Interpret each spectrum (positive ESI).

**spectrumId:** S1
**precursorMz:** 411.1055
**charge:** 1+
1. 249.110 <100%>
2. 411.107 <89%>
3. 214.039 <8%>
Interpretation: Best ion formula, uncertain: C20H20NaO8+. A better scan would help confirm this. Eluted at 4.0 min. Collision energy 30.

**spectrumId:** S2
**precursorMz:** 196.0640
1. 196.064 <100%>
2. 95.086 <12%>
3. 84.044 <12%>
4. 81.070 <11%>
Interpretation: Best ion formula, uncertain: C6H14NO4S+. A better scan would help confirm this. Estimated probability 0.87. The spectrum may be mixed. Eluted at 4.0 min. Collision energy 30.
Peak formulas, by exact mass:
m/z 196.064 C6H14NO4S+ precursor
m/z 84.044 C4H6NO+
m/z 81.070 C6H9+

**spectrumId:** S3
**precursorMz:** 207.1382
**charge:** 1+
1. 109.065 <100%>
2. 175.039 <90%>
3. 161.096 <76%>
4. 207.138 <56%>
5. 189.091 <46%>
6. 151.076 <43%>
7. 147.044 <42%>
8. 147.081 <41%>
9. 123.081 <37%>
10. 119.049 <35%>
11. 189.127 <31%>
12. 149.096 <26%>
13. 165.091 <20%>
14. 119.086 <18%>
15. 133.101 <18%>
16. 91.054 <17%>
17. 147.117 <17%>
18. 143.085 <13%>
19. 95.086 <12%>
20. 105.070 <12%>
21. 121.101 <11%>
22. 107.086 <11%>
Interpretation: Likely formula C13H18O2 ([M+H]+, ion C13H19O2+). Estimated probability 0.75. Eluted at 4.3 min. Collision energy 30.
Ranked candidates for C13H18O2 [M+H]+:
0.08 CC1=CCC2(O1)C(C)=CC(=O)CC2(C)C
0.08 3,5,5-trimethyl-4-[(E)-3-oxobut-1-enyl]cyclohex-2-en-1-one, CC(=O)C=CC1C(C)=CC(=O)CC1(C)C
0.04 CC1=CC2=CCC(C)(C)C2(O)CC(=O)C1
0.80 none of these
Peak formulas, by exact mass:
m/z 207.138 C13H19O2+ precursor
m/z 189.127 C13H17O+ (loss of H2O)
m/z 165.091 C10H13O2+ (loss of C3H6)
m/z 161.096 C11H13O+ (loss of C2H6O)
m/z 151.076 C9H11O2+ (loss of C4H8)
m/z 149.096 C10H13O+ (loss of C3H6O)
m/z 147.117 C11H15+ (loss of C2H4O2)
m/z 147.081 C10H11O+ (loss of C3H8O)
m/z 143.085 C11H11+ (loss of C2H8O2)
m/z 133.101 C10H13+ (loss of C3H6O2)
m/z 123.081 C8H11O+ (loss of C5H8O)
m/z 121.101 C9H13+ (loss of C4H6O2)
m/z 119.086 C9H11+ (loss of C4H8O2)
m/z 119.049 C8H7O+ (loss of C5H12O)
m/z 109.065 C7H9O+ (loss of C6H10O)
m/z 107.086 C8H11+
m/z 105.070 C8H9+
m/z 95.086 C7H11+
m/z 91.054 C7H7+

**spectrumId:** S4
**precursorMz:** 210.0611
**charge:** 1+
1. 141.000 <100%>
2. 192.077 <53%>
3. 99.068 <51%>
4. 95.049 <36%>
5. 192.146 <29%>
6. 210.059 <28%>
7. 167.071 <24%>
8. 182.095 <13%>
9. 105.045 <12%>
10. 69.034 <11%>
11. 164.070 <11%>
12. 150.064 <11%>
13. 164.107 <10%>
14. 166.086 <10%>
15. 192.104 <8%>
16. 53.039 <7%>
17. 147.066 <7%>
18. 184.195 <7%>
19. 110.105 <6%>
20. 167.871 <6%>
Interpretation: Best ion formula, uncertain: C6H12NO7+. A better scan would help confirm this. Eluted at 4.2 min. Collision energy 30.

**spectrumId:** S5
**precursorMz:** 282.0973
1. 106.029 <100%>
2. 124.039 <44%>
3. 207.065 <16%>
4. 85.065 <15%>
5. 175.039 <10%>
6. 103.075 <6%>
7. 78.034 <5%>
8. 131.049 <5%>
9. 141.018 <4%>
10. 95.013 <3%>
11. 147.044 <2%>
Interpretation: Tentatively COc1cc(C=CC(=O)NCC(=O)O)cc(OC)c1O or a related isomer (C13H15NO6, [M+H]+). Estimated probability 0.51. The spectrum may be mixed. Eluted at 3.8 min. Collision energy 30.
Ranked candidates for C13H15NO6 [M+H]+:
0.41 COc1cc(C=CC(=O)NCC(=O)O)cc(OC)c1O
0.07 COc1cc(C=CC(=O)O)cc(OC)c1OC(=O)CN (in silico)
0.52 none of these
Peak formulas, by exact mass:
m/z 207.065 C11H11O4+ (loss of C2H5NO2)
m/z 175.039 C10H7O3+
m/z 141.018 C6H5O4+
m/z 131.049 C9H7O+
m/z 124.039 C6H6NO2+
m/z 106.029 C6H4NO+
m/z 103.075 C5H11O2+
m/z 85.065 C5H9O+
m/z 78.034 C5H4N+

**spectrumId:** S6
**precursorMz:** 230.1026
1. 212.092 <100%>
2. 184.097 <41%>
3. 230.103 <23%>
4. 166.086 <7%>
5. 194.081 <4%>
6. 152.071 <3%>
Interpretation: Likely 1-(4-carboxybutanoyl)pyrrolidine-2-carboxylic acid, O=C(O)CCCC(=O)N1CCCC1C(=O)O (C10H15NO5, [M+H]+). Estimated probability 0.70. Eluted at 3.8 min. Collision energy 30.
Ranked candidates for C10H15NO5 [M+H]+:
0.70 1-(4-carboxybutanoyl)pyrrolidine-2-carboxylic acid, O=C(O)CCCC(=O)N1CCCC1C(=O)O
0.03 1-[(3R)-3-carboxybutanoyl]pyrrolidine-2-carboxylic acid, CC(CC(=O)N1CCCC1C(=O)O)C(=O)O
0.27 none of these
Peak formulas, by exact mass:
m/z 230.103 C10H16NO5+ precursor
m/z 212.092 C10H14NO4+ (loss of H2O)
m/z 194.081 C10H12NO3+ (loss of 2 H2O)
m/z 184.097 C9H14NO3+ (loss of CH2O2)
m/z 166.086 C9H12NO2+ (loss of CH2O2 + H2O)

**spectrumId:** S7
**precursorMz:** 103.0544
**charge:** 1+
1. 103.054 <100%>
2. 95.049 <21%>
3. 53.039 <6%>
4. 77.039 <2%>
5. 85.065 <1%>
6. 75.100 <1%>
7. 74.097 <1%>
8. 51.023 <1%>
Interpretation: Ion formula C8H7+; adduct and structure open. Eluted at 4.0 min. Collision energy 30.

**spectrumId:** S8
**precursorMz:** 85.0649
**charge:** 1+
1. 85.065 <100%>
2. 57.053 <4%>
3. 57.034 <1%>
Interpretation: Best ion formula, uncertain: C5H9O+. May be an in-source fragment. Eluted at 3.9 min. Collision energy 30.

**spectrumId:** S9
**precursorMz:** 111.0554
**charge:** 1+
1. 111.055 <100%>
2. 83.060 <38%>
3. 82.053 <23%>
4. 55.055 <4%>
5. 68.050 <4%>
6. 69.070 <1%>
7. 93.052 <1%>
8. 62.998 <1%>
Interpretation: Likely Imidazole-4-acetaldehyde, O=CCc1c[nH]cn1 (C5H6N2O, [M+H]+). Class: Azoles. Estimated probability 0.74. Eluted at 4.1 min. Collision energy 30.
Ranked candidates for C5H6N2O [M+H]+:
0.74 Imidazole-4-acetaldehyde, O=CCc1c[nH]cn1
0.26 none of these
Peak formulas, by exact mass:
m/z 111.055 C5H7N2O+ precursor
m/z 83.060 C4H7N2+ (loss of CO)
m/z 68.050 C4H6N+ (loss of HNCO)
m/z 55.055 C4H7+ (loss of CN2O)

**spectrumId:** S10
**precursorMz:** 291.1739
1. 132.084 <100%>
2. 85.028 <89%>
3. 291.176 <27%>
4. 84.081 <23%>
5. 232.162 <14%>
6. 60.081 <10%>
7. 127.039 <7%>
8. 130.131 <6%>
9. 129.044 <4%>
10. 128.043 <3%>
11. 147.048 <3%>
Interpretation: Tentative formulas, best first: C13H27N2O3S+, score 0.85. If right, neutral C13H26N2O3S, [M+H]+. If C13H27N2O3S+: assigned ions: 132.084 C6H14NS+, 127.039 C6H7O3+, 85.028 C4H5O2+, 84.081 C5H10N+, 60.081 C3H10N+. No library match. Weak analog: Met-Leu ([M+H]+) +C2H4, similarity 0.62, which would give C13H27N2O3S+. The spectrum may be mixed. Eluted at 4.4 min. Collision energy 30.

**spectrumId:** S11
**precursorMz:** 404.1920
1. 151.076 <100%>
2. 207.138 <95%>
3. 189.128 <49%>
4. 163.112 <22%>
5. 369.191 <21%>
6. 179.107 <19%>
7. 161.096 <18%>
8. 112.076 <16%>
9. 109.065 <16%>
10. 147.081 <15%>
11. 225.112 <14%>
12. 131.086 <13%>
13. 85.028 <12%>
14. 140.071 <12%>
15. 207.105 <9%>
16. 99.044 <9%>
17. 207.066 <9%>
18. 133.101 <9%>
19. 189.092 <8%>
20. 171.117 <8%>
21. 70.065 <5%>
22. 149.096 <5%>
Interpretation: Likely formula C18H26O9 ([M+NH4]+, ion C18H30NO9+). Estimated probability 0.87. The spectrum may be mixed. Eluted at 4.3 min. Collision energy 30.
Peak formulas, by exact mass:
m/z 225.112 C12H17O4+
m/z 207.138 C13H19O2+
m/z 207.066 C11H11O4+
m/z 189.128 C13H17O+
m/z 189.092 C12H13O2+
m/z 179.107 C11H15O2+
m/z 171.117 C13H15+
m/z 163.112 C11H15O+
m/z 161.096 C11H13O+
m/z 151.076 C9H11O2+
m/z 149.096 C10H13O+
m/z 147.081 C10H11O+
m/z 133.101 C10H13+
m/z 131.086 C10H11+
m/z 109.065 C7H9O+
m/z 99.044 C5H7O2+
m/z 85.028 C4H5O2+

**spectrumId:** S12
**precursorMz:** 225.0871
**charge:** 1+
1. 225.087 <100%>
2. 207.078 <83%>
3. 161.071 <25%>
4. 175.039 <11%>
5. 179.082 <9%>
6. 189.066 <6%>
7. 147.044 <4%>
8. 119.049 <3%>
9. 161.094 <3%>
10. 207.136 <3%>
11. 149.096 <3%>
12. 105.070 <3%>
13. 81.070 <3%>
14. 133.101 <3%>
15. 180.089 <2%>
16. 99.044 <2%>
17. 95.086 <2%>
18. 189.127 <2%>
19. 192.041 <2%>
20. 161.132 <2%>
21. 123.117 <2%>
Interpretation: Likely formula C10H12N2O4 ([M+H]+, ion C10H13N2O4+). Eluted at 4.2 min. Collision energy 30.

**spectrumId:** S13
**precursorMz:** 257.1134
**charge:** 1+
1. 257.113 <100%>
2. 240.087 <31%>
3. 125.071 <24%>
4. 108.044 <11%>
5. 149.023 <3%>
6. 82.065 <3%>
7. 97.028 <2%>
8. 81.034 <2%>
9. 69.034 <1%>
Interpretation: [M+H]+ of C11H16N2O5; best candidate, uncertain: 1-(beta-Ribofuranosyl)-1,4-dihydronicotinamide, NC(=O)C1=CN(C2OC(CO)C(O)C2O)C=CC1. Estimated probability 0.59. Eluted at 4.5 min. Collision energy 30.
Ranked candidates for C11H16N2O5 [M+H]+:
0.59 1-(beta-Ribofuranosyl)-1,4-dihydronicotinamide, NC(=O)C1=CN(C2OC(CO)C(O)C2O)C=CC1
0.03 NC(=O)C1=CN(C2(O)COC(CO)C2O)C=CC1
0.38 none of these
Peak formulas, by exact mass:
m/z 257.113 C11H17N2O5+ precursor
m/z 240.087 C11H14NO5+ (loss of NH3)
m/z 149.023 C8H5O3+
m/z 125.071 C6H9N2O+
m/z 108.044 C6H6NO+
m/z 97.028 C5H5O2+
m/z 82.065 C5H8N+
m/z 81.034 C5H5O+

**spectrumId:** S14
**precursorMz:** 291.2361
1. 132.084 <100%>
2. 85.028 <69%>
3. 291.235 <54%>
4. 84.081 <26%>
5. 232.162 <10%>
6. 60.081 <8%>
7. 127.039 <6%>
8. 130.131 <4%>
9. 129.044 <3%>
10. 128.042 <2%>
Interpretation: Small ions: 85.028 C4H5O2+, 84.081 C5H10N+, 60.081 C3H10N+. Often a marker: 85.028 (the acylcarnitine marker), 84.081 (lysine or pipecolate immonium); isomers are possible. Formula: undetermined. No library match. The spectrum may be mixed. Eluted at 4.4 min. Collision energy 30.

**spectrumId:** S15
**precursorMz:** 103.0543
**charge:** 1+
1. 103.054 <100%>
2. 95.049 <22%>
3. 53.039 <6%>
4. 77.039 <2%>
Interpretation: Ion formula C8H7+; adduct and structure open. Eluted at 4.3 min. Collision energy 30.

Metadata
Organism: Arabidopsis thaliana
Mass spectrometer: Thermo Q Exactive HF hybrid Orbitrap
This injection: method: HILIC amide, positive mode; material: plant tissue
Data set: Arabidopsis Nit1 knockout metabolomics
